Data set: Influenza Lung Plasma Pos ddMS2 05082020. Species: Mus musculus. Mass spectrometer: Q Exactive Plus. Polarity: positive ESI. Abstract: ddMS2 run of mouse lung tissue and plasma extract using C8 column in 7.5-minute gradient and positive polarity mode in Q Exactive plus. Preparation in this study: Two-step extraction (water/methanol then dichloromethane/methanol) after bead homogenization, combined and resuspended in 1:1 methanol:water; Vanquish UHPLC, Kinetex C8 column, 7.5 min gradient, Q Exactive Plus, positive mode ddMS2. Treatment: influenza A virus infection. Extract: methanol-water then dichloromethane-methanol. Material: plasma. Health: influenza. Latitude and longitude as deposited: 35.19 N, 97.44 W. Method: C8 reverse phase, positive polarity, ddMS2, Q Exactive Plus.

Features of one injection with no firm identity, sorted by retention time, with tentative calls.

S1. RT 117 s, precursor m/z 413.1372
- minor [below 10%]: 180.048 163.087
- moderate [10-30%]: 90.038 [C3H8NS+]
- major [above 30% of base peak]: 413.138 [C18H25N2O7S+ precursor] 237.106 [C12H17N2OS+ (loss of C6H8O6)]
Call: Likely formula C18H24N2O7S ([M+H]+, ion C18H25N2O7S+). Confidence 0.78.
Possible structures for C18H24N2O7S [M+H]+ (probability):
- Cc1cc(OC2OC(C(=O)O)C(O)C(O)C2O)cc(C)c1NC1=NCCCS1, p=0.28
- Cc1ccc(OC2OC(C(=O)O)C(O)C(O)C2O)c(C)c1NC1=NCCCS1, p=0.26
- something else, p=0.46

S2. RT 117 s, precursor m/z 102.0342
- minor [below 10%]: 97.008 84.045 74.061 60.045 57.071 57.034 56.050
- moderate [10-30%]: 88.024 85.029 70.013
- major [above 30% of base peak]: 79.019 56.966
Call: No confident match or formula.

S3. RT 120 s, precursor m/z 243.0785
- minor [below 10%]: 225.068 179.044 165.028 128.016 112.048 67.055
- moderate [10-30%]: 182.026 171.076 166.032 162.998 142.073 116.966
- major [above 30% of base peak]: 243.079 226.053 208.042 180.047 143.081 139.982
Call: Likely iron adduct ion: FeC9H19N2O2+. Confidence 0.89.

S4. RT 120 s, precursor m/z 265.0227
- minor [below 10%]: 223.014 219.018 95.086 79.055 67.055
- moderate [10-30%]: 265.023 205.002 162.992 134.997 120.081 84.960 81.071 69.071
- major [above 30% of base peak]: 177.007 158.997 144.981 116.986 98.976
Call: Likely calcium adduct ion: CaC7H13O8+. A better scan would help confirm this. Confidence 0.90.

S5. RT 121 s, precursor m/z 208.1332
- minor [below 10%]: 184.992 184.955 161.962 156.976 143.997 126.019 125.986 125.016 102.971 60.082 [C3H10N+ (loss of C9H8O2)] 58.066 [C3H8N+ (loss of C9H10O2)]
- moderate [10-30%]: 174.985 105.071 [C8H9+ (loss of C4H9NO2)]
- major [above 30% of base peak]: 208.133 [C12H18NO2+ precursor] 184.970 149.060 [C9H9O2+ (loss of C3H9N)] 107.050 [C7H7O+ (loss of C5H11NO)] 84.960
Call: Ion formula probably C12H18NO2+. A better scan would help confirm this. Confidence 0.87.

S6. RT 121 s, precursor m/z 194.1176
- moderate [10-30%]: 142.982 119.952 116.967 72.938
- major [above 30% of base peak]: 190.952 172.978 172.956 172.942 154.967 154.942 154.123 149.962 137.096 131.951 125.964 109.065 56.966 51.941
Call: Ion formula probably C11H16NO2+. A better scan would help confirm this. Much of the strong signal is not assigned to this ion.

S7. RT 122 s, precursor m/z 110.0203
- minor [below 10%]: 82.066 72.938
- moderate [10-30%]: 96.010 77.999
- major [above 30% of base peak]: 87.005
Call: Likely magnesium adduct ion: MgC2H4N3O+. A better scan would help confirm this. Confidence 0.90.

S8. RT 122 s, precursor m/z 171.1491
- minor [below 10%]: 142.982 137.028 116.966 107.086 [C8H11+ (loss of CH8N2O)] 93.071 [C7H9+ (loss of C2H10N2O)] 56.966
- moderate [10-30%]: 128.023 119.018 110.013 98.976 88.953 83.086 [C6H11+ (loss of C3H8N2O)] 73.029 69.071 [C5H9+ (loss of C4H10N2O)] 55.055 [C4H7+ (loss of C5H12N2O)]
- major [above 30% of base peak]: 171.149 [C9H19N2O+ precursor] 89.072 [C3H9N2O+ (loss of C6H10)] 72.045 [C3H6NO+ (loss of C6H13N)]
Call: Tentatively 3-Cyclohexyl-1,1-dimethylurea, CN(C)C(=O)NC1CCCCC1 (C9H18N2O, [M+H]+). Confidence 0.53.
Possible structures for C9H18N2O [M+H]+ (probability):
- 3-Cyclohexyl-1,1-dimethylurea, CN(C)C(=O)NC1CCCCC1, p=0.53
- something else, p=0.47

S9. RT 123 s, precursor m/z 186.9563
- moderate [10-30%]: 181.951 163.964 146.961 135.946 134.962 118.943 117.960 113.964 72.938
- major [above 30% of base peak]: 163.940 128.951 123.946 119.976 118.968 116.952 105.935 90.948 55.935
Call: Likely inorganic or metal-containing ion. Confidence 0.80.

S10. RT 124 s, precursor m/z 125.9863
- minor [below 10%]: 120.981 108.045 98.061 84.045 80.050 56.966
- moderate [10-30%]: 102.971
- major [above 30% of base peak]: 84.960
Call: Likely calcium adduct ion: CaC3H4NO2+. Confidence 0.65.

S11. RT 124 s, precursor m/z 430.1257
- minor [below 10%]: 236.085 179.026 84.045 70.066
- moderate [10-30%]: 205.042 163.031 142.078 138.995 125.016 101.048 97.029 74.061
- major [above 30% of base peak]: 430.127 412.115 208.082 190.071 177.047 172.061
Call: Candidate ion formulas, none certain: C19H25ClNO8+ 0.26. Small ions: 97.029 C5H5O2+, 84.045 C4H6NO+, 74.061 C3H8NO+, 70.066 C4H8N+. Often a marker: 84.045 (glutamate or glutamine fragment), 70.066 (proline immonium); isomers are possible.

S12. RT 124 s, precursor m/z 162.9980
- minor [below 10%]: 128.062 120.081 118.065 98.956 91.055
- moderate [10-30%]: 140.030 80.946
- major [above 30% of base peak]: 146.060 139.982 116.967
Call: Likely inorganic or metal-containing ion. A better scan would help confirm this. Confidence 0.78.

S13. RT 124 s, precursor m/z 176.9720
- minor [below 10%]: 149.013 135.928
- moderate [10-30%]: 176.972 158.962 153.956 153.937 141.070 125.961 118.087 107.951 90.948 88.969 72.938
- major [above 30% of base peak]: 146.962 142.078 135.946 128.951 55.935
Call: Likely inorganic or metal-containing ion. Confidence 0.80.

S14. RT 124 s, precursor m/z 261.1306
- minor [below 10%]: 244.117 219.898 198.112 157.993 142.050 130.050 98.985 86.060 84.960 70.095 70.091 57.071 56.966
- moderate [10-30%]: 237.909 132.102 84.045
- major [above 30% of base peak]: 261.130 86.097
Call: Likely inorganic or metal-containing ion. A better scan would help confirm this. Confidence 0.78.

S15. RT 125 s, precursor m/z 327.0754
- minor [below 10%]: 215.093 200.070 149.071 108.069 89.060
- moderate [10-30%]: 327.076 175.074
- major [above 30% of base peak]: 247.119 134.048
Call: Candidate ion formulas, none certain: C12H15N4O5S+ 0.69. Top candidate: [M+H]+ of C12H14N4O5S. Under C12H15N4O5S+: peaks explained: 247.119 C12H15N4O2+, 149.071 C8H9N2O+, 89.060 C4H9O2+. Losses from the precursor: SO3 to 247.119.
